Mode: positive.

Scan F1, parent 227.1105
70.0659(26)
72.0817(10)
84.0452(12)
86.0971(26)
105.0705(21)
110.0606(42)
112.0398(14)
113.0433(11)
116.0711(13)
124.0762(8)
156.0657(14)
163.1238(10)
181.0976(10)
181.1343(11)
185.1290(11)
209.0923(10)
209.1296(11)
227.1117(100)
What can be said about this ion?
Fragments with one fitting formula: 163.1238 C10H15N2+, 116.0711 C5H10NO2+, 105.0705 C8H9+, 84.0452 C4H6NO+, 72.0817 C4H10N+, 70.0659 C4H8N+. Commonly read as 84.0452 (glutamate or glutamine fragment), 70.0659 (proline immonium), though other structures fit. RT 7.1 min.

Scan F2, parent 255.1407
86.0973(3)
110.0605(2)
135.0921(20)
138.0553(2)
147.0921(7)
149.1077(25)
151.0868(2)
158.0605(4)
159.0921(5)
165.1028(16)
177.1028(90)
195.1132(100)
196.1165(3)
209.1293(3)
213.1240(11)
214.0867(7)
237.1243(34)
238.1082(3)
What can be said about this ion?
Unknown. RT 7.1 min.

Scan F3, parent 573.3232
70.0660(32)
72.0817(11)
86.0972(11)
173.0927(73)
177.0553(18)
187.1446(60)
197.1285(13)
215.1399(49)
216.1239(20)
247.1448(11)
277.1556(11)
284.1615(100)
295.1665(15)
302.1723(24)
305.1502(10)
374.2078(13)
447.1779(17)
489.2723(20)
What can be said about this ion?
Tentative composition C25H45N6O9+. (p = 0.73). RT 7.1 min.
Peak assignments: 70.0660 C4H8N+; 72.0817 C4H10N+; 86.0972 C5H12N+; 173.0927 C7H13N2O3+; 177.0553 C10H9O3+; 187.1446 C9H19N2O2+; 197.1285 C10H17N2O2+; 215.1399 C10H19N2O3+; 216.1239 C10H18NO4+; 247.1448 C14H19N2O2+; 277.1556 C15H21N2O3+; 284.1615 C13H22N3O4+; 295.1665 C15H23N2O4+; 302.1723 C13H24N3O5+; 305.1502 C16H21N2O4+; 374.2078 C17H30N2O7+•

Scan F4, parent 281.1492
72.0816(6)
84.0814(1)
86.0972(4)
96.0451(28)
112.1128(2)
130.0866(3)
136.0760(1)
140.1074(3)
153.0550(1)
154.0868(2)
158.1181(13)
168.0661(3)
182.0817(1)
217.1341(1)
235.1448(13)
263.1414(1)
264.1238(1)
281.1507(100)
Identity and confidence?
Tentatively 3-methyl-2-(2-pyridin-3-yloxypropanoylamino)pentanoic acid, CCC(C)C(NC(=O)C(C)Oc1cccnc1)C(=O)O or a related isomer (C14H20N2O4, [M+H]+). (p = 0.62). RT 7.1 min.
Structure candidates for C14H20N2O4 [M+H]+, most likely first: 3-methyl-2-(2-pyridin-3-yloxypropanoylamino)pentanoic acid, CCC(C)C(NC(=O)C(C)Oc1cccnc1)C(=O)O 0.62; none of these 0.38
Peak assignments: 72.0816 C4H10N+; 84.0814 C5H10N+; 86.0972 C5H12N+; 96.0451 C5H6NO+; 112.1128 C7H14N+; 130.0866 C6H12NO2+; 140.1074 C8H14NO+; 154.0868 C8H12NO2+; 158.1181 C8H16NO2+; 168.0661 C8H10NO3+; 235.1448 C13H19N2O2+ (loss of CH2O2); 264.1238 C14H18NO4+ (loss of NH3); 281.1507 C14H21N2O4+ (precursor)

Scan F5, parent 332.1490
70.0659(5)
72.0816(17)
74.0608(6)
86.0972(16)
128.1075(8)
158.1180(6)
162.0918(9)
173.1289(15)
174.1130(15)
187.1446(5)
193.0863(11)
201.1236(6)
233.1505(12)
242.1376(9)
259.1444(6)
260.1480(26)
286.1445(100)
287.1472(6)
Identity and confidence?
C18H22NO5+; most likely C18H21NO5 as [M+H]+. No structure assigned. (p = 0.86). RT 7.2 min.
Peak assignments: 70.0659 C4H8N+; 72.0816 C4H10N+; 74.0608 C3H8NO+; 86.0972 C5H12N+; 128.1075 C7H14NO+; 158.1180 C8H16NO2+; 162.0918 C10H12NO+; 174.1130 C8H16NO3+; 193.0863 C11H13O3+; 286.1445 C17H20NO3+ (loss of CH2O2)

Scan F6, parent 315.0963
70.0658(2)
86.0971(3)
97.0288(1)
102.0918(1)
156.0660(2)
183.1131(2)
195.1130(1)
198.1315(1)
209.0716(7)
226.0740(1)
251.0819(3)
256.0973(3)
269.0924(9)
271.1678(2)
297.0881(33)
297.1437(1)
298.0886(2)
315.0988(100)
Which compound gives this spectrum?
Tentative composition C16H15N2O5+. (p = 0.72). RT 7.2 min.
Peak assignments: 70.0658 C4H8N+; 156.0660 C7H10NO3+; 209.0716 C13H9N2O+; 251.0819 C15H11N2O2+ (loss of CH2O2 + H2O); 256.0973 C15H14NO3+ (loss of CHNO2); 269.0924 C15H13N2O3+ (loss of CH2O2); 297.0881 C16H13N2O4+ (loss of H2O); 315.0988 C16H15N2O5+ (precursor)

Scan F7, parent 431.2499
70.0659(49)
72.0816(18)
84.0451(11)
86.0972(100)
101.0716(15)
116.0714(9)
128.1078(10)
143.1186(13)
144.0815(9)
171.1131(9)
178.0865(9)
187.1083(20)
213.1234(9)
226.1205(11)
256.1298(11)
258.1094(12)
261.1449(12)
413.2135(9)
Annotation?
Tentative composition C19H35N4O7+. A better scan would help confirm this. (p = 0.56). RT 7.2 min.
Peak assignments: 70.0659 C4H8N+; 72.0816 C4H10N+; 84.0451 C4H6NO+; 86.0972 C5H12N+; 101.0716 C4H9N2O+; 116.0714 C5H10NO2+; 128.1078 C7H14NO+; 143.1186 C7H15N2O+; 144.0815 C10H10N+; 171.1131 C8H15N2O2+; 178.0865 C10H12NO2+; 187.1083 C8H15N2O3+; 213.1234 C10H17N2O3+; 226.1205 C10H16N3O3+; 256.1298 C11H18N3O4+; 258.1094 C10H16N3O5+; 261.1449 C11H21N2O5+

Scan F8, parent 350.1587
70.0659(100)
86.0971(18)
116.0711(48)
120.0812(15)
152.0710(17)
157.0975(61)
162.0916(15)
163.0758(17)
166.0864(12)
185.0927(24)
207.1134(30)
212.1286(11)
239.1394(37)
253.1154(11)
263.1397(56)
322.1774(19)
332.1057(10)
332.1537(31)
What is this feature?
Fragments with one fitting formula: 157.0975 C7H13N2O2+, 152.0710 C8H10NO2+, 120.0812 C8H10N+, 116.0711 C5H10NO2+, 86.0971 C5H12N+, 70.0659 C4H8N+. Commonly read as 86.0971 (leucine or isoleucine immonium), 70.0659 (proline immonium), though other structures fit. RT 7.2 min.

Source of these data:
Source given for the study: cereal vinegar sediment (food)
Mass spectrometer: Q Exactive HF-X
Material: cereal vinegar sediment
Method: positive mode, HSS T3, Q Exactive HF-X
Extract: 80% methanol
Project: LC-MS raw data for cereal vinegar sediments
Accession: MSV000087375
